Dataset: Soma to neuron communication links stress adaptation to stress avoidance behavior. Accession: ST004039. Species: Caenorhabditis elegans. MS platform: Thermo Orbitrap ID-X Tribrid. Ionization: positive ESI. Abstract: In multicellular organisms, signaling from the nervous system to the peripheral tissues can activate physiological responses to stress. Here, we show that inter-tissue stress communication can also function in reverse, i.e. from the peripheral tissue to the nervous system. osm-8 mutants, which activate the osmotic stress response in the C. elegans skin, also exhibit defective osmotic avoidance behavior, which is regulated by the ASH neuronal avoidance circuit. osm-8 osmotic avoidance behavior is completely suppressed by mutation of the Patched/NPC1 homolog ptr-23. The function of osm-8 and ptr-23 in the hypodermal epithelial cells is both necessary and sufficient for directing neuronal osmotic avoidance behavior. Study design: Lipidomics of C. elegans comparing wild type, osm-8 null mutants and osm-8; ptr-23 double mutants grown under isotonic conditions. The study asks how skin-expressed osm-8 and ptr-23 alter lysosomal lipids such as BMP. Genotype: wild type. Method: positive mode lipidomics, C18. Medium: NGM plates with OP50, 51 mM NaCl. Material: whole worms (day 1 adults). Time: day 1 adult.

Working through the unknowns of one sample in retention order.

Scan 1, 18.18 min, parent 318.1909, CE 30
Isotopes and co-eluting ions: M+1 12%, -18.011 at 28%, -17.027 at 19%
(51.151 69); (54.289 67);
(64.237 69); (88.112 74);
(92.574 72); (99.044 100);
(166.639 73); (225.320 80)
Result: Tentative composition C15H28NO6+. This scan alone may not settle the call. Much of the strong signal is not assigned to this ion.

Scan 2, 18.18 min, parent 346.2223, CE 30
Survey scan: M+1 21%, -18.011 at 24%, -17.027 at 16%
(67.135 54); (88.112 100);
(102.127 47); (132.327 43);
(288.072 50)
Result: Tentative composition C17H32NO6+. This scan alone may not settle the call. Much of the strong signal is not assigned to this ion.

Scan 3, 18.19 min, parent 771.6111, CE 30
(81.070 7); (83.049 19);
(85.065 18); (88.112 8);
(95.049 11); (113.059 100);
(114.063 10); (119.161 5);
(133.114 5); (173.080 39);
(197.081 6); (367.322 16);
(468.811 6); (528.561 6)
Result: Low-mass fragments fit 173.080 C8H13O4+, 113.059 C6H9O2+, 95.049 C6H7O+, 88.112 C5H14N+, 85.065 C5H9O+, 83.049 C5H7O+, 81.070 C6H9+. The spectrum may be mixed.

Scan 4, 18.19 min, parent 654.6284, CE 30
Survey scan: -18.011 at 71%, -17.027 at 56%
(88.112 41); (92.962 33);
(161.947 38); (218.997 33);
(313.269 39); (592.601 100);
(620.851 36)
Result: Reads as inorganic or metal-containing ion.

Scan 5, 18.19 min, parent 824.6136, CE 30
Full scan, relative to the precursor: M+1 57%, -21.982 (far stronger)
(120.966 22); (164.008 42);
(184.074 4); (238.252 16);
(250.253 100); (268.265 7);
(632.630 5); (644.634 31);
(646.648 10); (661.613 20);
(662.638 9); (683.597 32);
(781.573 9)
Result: Tentative composition C45H88NNaO8P+.
Annotated peaks: 661.613 C43H81O4+ | 646.648 C43H84NO2+ | 644.634 C43H82NO2+ | 632.630 C40H83NNaO2+ | 250.253 C17H32N+ | 238.252 C16H32N+ | 164.008 C2H8NNaO4P+

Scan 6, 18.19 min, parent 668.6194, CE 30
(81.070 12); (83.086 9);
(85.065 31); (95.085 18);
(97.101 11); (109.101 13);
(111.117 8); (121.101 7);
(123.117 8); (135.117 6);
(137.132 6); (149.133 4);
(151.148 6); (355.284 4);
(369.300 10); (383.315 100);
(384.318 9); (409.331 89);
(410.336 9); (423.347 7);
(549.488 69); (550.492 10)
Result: Tentative composition C41H82NO5+. The spectrum may be mixed.
Annotated peaks: 383.315 C23H43O4+ | 369.300 C22H41O4+ | 355.284 C21H39O4+ | 151.148 C11H19+ | 149.133 C11H17+ | 137.132 C10H17+ | 135.117 C10H15+ | 123.117 C9H15+ | 121.101 C9H13+ | 111.117 C8H15+ | 109.101 C8H13+ | 97.101 C7H13+ | 95.085 C7H11+ | 85.065 C5H9O+ | 83.086 C6H11+ | 81.070 C6H9+

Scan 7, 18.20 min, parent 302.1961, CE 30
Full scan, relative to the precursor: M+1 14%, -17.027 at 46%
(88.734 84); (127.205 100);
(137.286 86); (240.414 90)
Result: Tentative composition C15H28NO5+. This scan alone may not settle the call. Much of the strong signal is not assigned to this ion.

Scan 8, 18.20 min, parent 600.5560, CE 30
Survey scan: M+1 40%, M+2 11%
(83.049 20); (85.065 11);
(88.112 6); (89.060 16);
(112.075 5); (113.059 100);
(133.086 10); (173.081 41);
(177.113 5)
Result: Tentative composition C36H74NO5+.
Annotated peaks: 173.081 C8H13O4+ | 113.059 C6H9O2+ | 85.065 C5H9O+ | 83.049 C5H7O+

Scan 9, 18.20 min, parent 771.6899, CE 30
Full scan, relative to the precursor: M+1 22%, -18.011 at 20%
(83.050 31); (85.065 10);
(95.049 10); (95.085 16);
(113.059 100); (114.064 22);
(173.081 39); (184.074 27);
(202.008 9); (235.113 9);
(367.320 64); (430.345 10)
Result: Tentative composition C46H92NO7+. The selected precursor is its M+1 isotope peak.

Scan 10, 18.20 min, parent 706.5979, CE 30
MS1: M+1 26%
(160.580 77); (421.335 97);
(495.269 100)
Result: Tentative composition C43H80NO6+. This scan alone may not settle the call.

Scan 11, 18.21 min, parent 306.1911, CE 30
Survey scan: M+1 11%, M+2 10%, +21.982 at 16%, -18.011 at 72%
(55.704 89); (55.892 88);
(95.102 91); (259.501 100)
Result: Tentative composition C14H28NO6+. Another ion of the same compound would help confirm this. Much of the strong signal is not assigned to this ion.

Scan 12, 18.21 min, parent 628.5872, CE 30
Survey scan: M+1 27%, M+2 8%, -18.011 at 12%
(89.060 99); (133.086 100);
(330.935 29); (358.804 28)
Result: Tentative composition C38H78NO5+.

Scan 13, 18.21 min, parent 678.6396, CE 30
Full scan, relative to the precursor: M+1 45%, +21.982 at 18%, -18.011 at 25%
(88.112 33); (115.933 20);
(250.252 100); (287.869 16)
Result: A weak lead: Cer 43:2;O3, C43H83NO4, [M+H]+. This scan alone may not settle the call.
Annotated peaks: 250.252 C17H32N+ | 88.112 C5H14N+

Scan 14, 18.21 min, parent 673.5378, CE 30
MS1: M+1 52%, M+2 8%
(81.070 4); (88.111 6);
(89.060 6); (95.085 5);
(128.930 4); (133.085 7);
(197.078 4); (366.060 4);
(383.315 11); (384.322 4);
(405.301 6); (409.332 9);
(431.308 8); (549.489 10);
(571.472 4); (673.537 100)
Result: Tentative composition C40H74NaO6+.

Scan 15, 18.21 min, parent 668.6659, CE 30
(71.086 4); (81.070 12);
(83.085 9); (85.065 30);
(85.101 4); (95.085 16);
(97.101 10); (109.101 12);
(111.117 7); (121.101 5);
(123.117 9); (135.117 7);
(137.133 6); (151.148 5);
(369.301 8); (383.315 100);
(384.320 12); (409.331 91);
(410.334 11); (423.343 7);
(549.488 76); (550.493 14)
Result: Low-mass fragments fit 137.133 C10H17+, 135.117 C10H15+, 123.117 C9H15+, 111.117 C8H15+, 109.101 C8H13+, 97.101 C7H13+, 95.085 C7H11+, 85.065 C5H9O+, 83.085 C6H11+, 81.070 C6H9+. The spectrum may be mixed.

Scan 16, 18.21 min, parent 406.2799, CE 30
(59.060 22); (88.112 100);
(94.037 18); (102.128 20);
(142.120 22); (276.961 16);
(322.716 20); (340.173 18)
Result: Low-mass fragments fit 102.128 C6H16N+, 88.112 C5H14N+, 59.060 C2H7N2+. The spectrum may be mixed.

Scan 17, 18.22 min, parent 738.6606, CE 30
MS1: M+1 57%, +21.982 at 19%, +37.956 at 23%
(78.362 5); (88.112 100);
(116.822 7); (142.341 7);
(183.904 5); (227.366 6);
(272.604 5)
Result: Tentative composition C45H88NO6+. This scan alone may not settle the call.
Annotated peaks: 88.112 C5H14N+

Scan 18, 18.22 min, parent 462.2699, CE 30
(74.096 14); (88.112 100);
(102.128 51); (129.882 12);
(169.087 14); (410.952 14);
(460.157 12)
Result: Low-mass fragments fit 102.128 C6H16N+, 88.112 C5H14N+, 74.096 C4H12N+. The spectrum may be mixed.

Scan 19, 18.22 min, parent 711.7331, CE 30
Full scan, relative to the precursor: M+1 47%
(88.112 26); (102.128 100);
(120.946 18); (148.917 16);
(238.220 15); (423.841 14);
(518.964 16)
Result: Low-mass fragments fit 102.128 C6H16N+, 88.112 C5H14N+. Candidate ion formulas, none certain: C45H95N2O3+, score 0.24.

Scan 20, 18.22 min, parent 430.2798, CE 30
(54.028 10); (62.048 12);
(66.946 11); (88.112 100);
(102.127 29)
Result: Low-mass fragments fit 102.127 C6H16N+, 88.112 C5H14N+. The spectrum may be mixed.

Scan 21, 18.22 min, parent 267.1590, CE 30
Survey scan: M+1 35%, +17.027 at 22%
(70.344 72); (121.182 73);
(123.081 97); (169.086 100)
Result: The ion is C15H23O4+.
Annotated peaks: 169.086 C9H13O3+ | 123.081 C8H11O+

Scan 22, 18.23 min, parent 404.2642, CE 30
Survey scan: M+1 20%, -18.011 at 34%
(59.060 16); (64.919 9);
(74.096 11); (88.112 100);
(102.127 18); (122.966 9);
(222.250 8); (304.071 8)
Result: Tentative composition C20H38NO7+. This scan alone may not settle the call.
Annotated peaks: 102.127 C6H16N+ | 88.112 C5H14N+ | 74.096 C4H12N+
